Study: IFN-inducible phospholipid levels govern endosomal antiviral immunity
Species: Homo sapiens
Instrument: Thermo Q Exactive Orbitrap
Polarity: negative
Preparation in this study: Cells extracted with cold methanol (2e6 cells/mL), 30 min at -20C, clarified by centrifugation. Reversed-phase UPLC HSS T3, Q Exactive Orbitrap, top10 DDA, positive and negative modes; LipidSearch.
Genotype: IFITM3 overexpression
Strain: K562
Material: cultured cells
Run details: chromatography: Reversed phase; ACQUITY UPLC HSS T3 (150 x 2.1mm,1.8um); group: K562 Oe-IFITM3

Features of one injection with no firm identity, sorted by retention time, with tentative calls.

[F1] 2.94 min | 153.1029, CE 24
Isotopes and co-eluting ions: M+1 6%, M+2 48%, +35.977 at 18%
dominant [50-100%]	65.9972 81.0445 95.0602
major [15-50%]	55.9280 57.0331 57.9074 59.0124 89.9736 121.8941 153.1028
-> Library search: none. Candidate ion formulas, none certain: C8H13N2O- (score 0.59, explains 46%). Top candidate: [M-H]- of C8H14N2O. Under C8H13N2O-: main product ions: 95.0602 C5H7N2-, 81.0445 C4H5N2-, 65.9972 C3NO-.

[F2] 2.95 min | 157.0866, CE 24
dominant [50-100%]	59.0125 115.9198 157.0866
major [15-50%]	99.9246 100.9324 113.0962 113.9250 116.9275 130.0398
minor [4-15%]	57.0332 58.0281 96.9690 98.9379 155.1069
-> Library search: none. No formula scored well. The spectrum may be mixed.

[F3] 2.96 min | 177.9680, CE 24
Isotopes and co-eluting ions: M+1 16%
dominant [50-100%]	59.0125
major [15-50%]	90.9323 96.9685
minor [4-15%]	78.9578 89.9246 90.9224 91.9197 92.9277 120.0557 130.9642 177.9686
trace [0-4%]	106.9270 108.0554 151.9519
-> Reads as inorganic or metal-containing ion.

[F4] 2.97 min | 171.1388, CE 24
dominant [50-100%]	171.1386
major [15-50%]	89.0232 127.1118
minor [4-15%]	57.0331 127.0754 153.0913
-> Likely formula C10H20O2 ([M-H]-, ion C10H19O2-). A better scan would help confirm this. The spectrum may be mixed.

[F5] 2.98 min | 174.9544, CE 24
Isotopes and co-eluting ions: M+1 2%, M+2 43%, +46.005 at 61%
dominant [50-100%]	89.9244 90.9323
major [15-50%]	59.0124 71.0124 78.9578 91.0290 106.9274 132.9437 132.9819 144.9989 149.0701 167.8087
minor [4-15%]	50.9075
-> Reads as inorganic or metal-containing ion.

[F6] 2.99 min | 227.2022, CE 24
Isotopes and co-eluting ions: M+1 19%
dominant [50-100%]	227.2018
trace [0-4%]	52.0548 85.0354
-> Ion formula probably C14H27O2-. A better scan would help confirm this.

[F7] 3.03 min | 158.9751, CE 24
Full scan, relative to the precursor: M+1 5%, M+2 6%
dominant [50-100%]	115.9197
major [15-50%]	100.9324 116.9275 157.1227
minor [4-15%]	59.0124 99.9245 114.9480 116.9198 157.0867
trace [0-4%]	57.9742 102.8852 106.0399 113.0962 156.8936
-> Reads as inorganic or metal-containing ion.

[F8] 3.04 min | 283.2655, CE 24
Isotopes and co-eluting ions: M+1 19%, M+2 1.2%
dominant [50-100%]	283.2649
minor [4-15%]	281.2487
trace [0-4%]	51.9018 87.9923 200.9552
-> Likely formula C18H36O2 ([M-H]-, ion C18H35O2-).

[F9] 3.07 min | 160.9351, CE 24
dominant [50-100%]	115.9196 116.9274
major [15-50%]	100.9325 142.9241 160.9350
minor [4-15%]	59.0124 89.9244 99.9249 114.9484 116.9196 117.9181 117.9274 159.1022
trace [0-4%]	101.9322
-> Reads as inorganic or metal-containing ion. The spectrum may be mixed.

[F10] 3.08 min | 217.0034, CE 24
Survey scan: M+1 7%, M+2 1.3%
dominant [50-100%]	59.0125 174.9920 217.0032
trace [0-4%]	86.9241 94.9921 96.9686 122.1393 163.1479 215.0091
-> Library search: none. Candidate ion formulas, none certain: C4H11O6P2- (score 0.75, explains 79%). Top candidate: [M-H]- of C4H12O6P2. Under C4H11O6P2-: assigned ions: 174.9920 C2H9O5P2-, 59.0125 C2H3O2-. Mass differences fit C2H2O to 174.9920.

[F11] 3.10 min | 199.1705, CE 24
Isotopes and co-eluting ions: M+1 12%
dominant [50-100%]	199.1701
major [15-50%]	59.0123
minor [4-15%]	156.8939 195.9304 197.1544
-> Composition C12H23O2-; not identified further.

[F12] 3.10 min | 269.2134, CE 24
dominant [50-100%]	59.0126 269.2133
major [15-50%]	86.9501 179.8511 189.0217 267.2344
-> Ion formula probably C16H29O3-. A better scan would help confirm this. The spectrum may be mixed.

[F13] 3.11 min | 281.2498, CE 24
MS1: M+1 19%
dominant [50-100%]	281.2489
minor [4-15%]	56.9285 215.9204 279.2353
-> Composition C18H33O2-; not identified further. A better scan would help confirm this.

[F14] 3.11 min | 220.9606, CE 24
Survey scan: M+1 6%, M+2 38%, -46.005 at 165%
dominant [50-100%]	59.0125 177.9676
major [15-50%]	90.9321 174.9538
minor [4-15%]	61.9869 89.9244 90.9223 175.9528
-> Reads as inorganic or metal-containing ion.

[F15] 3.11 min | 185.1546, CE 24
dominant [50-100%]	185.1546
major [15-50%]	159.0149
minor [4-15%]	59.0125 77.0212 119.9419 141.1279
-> Peaks explained: 141.1279 C9H17O-, 59.0125 C2H3O2-. Likely formula C11H22O2 ([M-H]-, ion C11H21O2-). The spectrum may be mixed.
